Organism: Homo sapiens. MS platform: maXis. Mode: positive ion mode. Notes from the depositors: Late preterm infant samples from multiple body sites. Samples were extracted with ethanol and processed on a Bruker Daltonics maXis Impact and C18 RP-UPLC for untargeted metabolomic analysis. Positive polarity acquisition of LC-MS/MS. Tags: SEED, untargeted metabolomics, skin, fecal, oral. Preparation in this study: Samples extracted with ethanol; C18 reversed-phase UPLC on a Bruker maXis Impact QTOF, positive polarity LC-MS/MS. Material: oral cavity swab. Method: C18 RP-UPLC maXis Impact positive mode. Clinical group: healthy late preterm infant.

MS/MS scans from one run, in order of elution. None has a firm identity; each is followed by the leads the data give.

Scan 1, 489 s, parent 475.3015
s (above 25% of base peak): m/z 251.0493, 307.1133 [C16H20O4P+ (C12H24 lost)], 363.1752 [C20H28O4P+ (C8H16 lost)]
m (5-25%): m/z 139.0042, 147.1187 [C11H15+], 252.0514, 308.1154, 364.1793, 419.2374 [C24H36O4P+ (C4H8 lost)], 472.3410, 473.3410
w (below 5%): m/z 113.0235, 185.0115
Call: C28H44O4P+; most likely C28H43O4P as [M+H]+. No structure assigned. Class: Organic phosphoric acids and derivatives. Estimated probability 0.88.
Chance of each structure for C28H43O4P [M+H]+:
bis(2,4-ditert-butylphenyl) hydrogen phosphate, CC(C)(C)c1ccc(OP(=O)(O)Oc2ccc(C(C)(C)C)cc2C(C)(C)C)c(C(C)(C)C)c1 (30%)
bis(2,6-ditert-butylphenyl) hydrogen phosphate, CC(C)(C)c1cccc(C(C)(C)C)c1OP(=O)(O)Oc1c(C(C)(C)C)cccc1C(C)(C)C (7%)
CC(C)(C)CC(C)(C)c1ccc(OP(=O)(O)Oc2ccc(C(C)(C)CC(C)(C)C)cc2)cc1 (4%)
bis(3,5-ditert-butylphenyl) hydrogen phosphate, CC(C)(C)c1cc(OP(=O)(O)Oc2cc(C(C)(C)C)cc(C(C)(C)C)c2)cc(C(C)(C)C)c1 (3%)
not listed (56%)

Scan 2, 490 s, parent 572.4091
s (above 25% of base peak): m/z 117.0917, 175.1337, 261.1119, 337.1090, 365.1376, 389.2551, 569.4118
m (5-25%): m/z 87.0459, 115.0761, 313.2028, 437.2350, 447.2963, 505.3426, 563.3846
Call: Small ions: 87.0459 C4H7O2+.

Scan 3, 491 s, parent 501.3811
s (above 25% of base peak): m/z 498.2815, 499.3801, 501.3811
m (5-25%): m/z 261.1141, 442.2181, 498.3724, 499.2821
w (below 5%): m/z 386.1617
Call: Best ion formula, uncertain: C26H54NaO7+. This ion alone may not settle the call. Much of the strong signal is not assigned to this ion.

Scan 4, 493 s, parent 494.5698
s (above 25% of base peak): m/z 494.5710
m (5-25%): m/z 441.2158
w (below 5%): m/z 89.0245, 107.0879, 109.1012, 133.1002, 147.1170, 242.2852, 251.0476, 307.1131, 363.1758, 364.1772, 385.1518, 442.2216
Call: Best ion formula, uncertain: C34H72N+. A better scan would help confirm this.

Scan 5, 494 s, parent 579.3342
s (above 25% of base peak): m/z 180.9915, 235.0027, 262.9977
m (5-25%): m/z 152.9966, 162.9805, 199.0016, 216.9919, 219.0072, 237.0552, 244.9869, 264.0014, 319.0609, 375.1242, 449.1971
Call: Best ion formula, uncertain: C28H52O10P+. A better scan would help confirm this.

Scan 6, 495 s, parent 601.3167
s (above 25% of base peak): m/z 315.1002, 601.3164 [C28H51NaO10P+ (precursor)]
m (5-25%): m/z 179.0697, 259.0365, 316.1036, 471.1798 [C20H33NaO9P+ (C8H18O lost)], 499.2476, 527.2424 [C24H41NaO9P+ (C4H10O lost)], 545.2529 [C24H43NaO10P+ (C4H8 lost)]
w (below 5%): m/z 177.0309, 443.1837 [C19H33NaO8P+ (C9H18O2 lost)], 501.2615, 528.2460, 546.2568
Call: C28H51NaO10P+; most likely C28H51O10P as [M+Na]+. No structure assigned. A better scan would help confirm this. Estimated probability 0.77.

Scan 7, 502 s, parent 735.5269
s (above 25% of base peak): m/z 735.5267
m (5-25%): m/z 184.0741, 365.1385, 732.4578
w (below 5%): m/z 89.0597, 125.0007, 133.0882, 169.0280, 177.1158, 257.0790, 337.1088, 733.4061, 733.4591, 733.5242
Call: Small ions: 89.0597 C4H9O2+.

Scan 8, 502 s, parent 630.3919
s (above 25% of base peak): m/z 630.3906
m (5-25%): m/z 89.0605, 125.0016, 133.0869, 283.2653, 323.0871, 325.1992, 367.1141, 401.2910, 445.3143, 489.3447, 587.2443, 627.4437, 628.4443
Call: Small ions: 89.0605 C4H9O2+.

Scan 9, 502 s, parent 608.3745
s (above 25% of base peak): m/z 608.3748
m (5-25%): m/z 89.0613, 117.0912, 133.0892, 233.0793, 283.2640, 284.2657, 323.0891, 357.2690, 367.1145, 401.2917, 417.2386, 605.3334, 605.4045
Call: Small ions: 89.0613 C4H9O2+.

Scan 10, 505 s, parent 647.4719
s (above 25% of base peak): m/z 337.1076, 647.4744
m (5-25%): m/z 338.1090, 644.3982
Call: Tentative formulas, best first: C42H63O5+, score 0.09.

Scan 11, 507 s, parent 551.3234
s (above 25% of base peak): m/z 551.3237 [C33H44FN2O4+ (precursor)]
m (5-25%): m/z 449.2561, 477.2503 [C29H34FN2O3+ (C4H10O lost)], 495.2598, 549.3084
w (below 5%): m/z 85.1027 [C6H13+], 89.0615, 125.0006, 133.0873, 275.0920, 421.1876, 450.2574, 451.2718, 478.2521
Call: Best ion formula, uncertain: C33H44FN2O4+. A better scan would help confirm this. Estimated probability 0.73.
Chance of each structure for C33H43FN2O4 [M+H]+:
Cc1nc2c(cc(C3CCC(C)(C)CC3)n2C)c(-c2cc(F)c3c(c2C)CCCO3)c1C(OC(C)(C)C)C(=O)O (27%)
not listed (73%)

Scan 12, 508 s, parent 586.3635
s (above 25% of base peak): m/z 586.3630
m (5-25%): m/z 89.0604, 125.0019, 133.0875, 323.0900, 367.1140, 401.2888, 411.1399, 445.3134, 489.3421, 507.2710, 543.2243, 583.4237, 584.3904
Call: Small ions: 89.0604 C4H9O2+.

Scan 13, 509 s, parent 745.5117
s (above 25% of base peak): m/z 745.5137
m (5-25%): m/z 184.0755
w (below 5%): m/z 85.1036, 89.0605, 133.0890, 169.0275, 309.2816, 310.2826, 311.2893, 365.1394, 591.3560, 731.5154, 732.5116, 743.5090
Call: Small ions: 89.0605 C4H9O2+.

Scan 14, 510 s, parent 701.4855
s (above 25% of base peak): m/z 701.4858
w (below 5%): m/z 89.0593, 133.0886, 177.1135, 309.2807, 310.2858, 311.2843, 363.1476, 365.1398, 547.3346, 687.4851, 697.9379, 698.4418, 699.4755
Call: Best ion formula, uncertain: C36H70NaO11+. A better scan would help confirm this.

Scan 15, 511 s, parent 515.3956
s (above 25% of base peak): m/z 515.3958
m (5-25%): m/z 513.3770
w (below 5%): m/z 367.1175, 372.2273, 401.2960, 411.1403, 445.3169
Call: Best ion formula, uncertain: C29H55O7+.

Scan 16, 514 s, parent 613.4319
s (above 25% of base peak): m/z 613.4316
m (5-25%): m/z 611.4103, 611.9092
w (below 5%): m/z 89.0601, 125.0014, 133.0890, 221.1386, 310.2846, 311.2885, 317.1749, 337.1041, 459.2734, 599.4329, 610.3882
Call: Ion formula C32H62NaO9+; adduct and structure open. This ion alone may not settle the call.

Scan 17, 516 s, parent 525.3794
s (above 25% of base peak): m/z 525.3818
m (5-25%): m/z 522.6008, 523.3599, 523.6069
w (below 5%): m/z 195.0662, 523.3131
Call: Best ion formula, uncertain: C28H54NaO7+. A better scan would help confirm this.

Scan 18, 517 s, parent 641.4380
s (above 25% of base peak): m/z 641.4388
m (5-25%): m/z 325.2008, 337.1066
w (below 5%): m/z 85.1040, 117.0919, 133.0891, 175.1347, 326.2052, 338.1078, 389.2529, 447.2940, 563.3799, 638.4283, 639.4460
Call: No annotation.

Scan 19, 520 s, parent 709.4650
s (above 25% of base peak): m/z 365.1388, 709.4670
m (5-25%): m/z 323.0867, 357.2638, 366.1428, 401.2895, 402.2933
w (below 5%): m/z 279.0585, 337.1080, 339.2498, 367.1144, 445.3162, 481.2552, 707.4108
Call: Tentative formulas, best first: C43H65O8+, score 0.09.

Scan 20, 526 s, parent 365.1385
s (above 25% of base peak): m/z 365.1394 [C22H21O5+ (precursor)]
m (5-25%): m/z 95.0869 [C7H11+], 133.1029 [C10H13+], 145.1027 [C11H13+], 147.1189 [C11H15+], 159.1182 [C12H15+], 161.1341, 243.1011 [C15H15O3+ (C7H6O2 lost)]
w (below 5%): m/z 81.0726, 105.0348 [C7H5O+], 107.0872 [C8H11+], 117.0711 [C9H9+], 157.1026 [C12H13+], 213.1639
Call: Best ion formula, uncertain: C22H21O5+. Estimated probability 0.68.

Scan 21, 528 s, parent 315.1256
s (above 25% of base peak): m/z 105.0351 [C7H5O+], 149.0612 [C9H9O2+ (C9H10O3 lost)]
m (5-25%): m/z 150.0650
Call: Likely Diethylene glycol dibenzoate, O=C(OCCOCCOC(=O)c1ccccc1)c1ccccc1 or a close isomer (C18H18O5, [M+H]+). Estimated probability 0.89.
Chance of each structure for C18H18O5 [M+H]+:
Diethylene glycol dibenzoate, O=C(OCCOCCOC(=O)c1ccccc1)c1ccccc1 (45%)
not listed (55%)

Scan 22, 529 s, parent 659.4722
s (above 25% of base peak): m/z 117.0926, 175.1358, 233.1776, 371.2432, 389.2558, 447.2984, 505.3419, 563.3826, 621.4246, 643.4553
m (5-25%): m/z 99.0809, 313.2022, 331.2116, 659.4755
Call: Not annotated.

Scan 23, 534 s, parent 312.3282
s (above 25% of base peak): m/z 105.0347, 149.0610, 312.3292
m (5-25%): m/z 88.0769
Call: Ion formula C20H42NO+; adduct and structure open. A better scan would help confirm this.

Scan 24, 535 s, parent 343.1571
s (above 25% of base peak): m/z 105.0347 [C7H5O+], 163.0770 [C10H11O2+ (C10H12O3 lost)]
m (5-25%): m/z 106.0369, 164.0811
Call: Tentatively Di(propylene glycol) dibenzoate, CC(COCC(C)OC(=O)c1ccccc1)OC(=O)c1ccccc1 (C20H22O5, [M+H]+). Estimated probability 0.61.
Chance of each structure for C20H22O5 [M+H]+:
Di(propylene glycol) dibenzoate, CC(COCC(C)OC(=O)c1ccccc1)OC(=O)c1ccccc1 (61%)
2-(2-benzoyloxypropoxy)propyl benzoate, CC(COC(=O)c1ccccc1)OCC(C)OC(=O)c1ccccc1 (11%)
3-(3-benzoyloxypropoxy)propyl benzoate, O=C(OCCCOCCCOC(=O)c1ccccc1)c1ccccc1 (10%)
2-(1-benzoyloxypropan-2-yloxy)propyl benzoate, CC(COC(=O)c1ccccc1)OC(C)COC(=O)c1ccccc1 (9%)
not listed (9%)

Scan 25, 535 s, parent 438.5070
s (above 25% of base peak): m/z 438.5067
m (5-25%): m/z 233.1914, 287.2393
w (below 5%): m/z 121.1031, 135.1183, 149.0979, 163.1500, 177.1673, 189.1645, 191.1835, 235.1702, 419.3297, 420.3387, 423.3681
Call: Small ions: 163.1500 C12H19+, 135.1183 C10H15+, 121.1031 C9H13+.

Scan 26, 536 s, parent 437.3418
s (above 25% of base peak): m/z 437.3441 [C30H45O2+ (precursor)]
m (5-25%): m/z 95.0873 [C7H11+], 135.1167 [C10H15+], 149.0953 [C10H13O+], 149.1340 [C11H17+], 177.1642 [C13H21+], 189.1647 [C14H21+], 191.1791 [C14H23+], 235.1697 [C15H23O2+], 287.2388 [C20H31O+ (C10H14O lost)], 423.3658
w (below 5%): m/z 109.1013 [C8H13+], 147.1161 [C11H15+], 233.1916 [C16H25O+]
Call: C30H45O2+; most likely C30H44O2 as [M+H]+. No structure assigned. A better scan would help confirm this. Estimated probability 0.70.
Chance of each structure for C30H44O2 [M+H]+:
CC1CCC2(C)CCC3(C)C(=CC(=O)C4C5(C)C=CC(=O)C(C)(C)C5CCC43C)C2C1C (in silico) (10%)
CC1(C)CCC2(C)CCC3(C)C(=CC(=O)C4C5(C)C=CC(=O)C(C)(C)C5CCC43C)C2C1 (in silico) (9%)
not listed (81%)

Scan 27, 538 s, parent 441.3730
s (above 25% of base peak): m/z 441.3733 [C30H49O2+ (precursor)]
m (5-25%): m/z 149.0961 [C10H13O+], 235.1696 [C15H23O2+], 287.2378 [C20H31O+ (C10H18O lost)], 438.5037
w (below 5%): m/z 121.1015 [C9H13+], 135.1168 [C10H15+], 149.1346 [C11H17+], 177.1647 [C13H21+], 189.1635 [C14H21+], 191.1810 [C14H23+], 233.1910 [C16H25O+], 423.3632 [C30H47O+ (H2O lost)], 439.5077
Call: Ion formula C30H49O2+; adduct and structure open. Estimated probability 1.00.

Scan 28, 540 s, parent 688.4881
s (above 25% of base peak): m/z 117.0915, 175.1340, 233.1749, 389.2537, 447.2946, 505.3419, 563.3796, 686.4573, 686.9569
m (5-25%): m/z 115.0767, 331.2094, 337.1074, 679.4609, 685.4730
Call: No annotation.

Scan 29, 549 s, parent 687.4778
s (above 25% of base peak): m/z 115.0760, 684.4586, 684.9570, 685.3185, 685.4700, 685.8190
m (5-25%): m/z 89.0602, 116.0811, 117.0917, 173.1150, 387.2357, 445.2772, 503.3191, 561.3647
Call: Small ions: 89.0602 C4H9O2+.
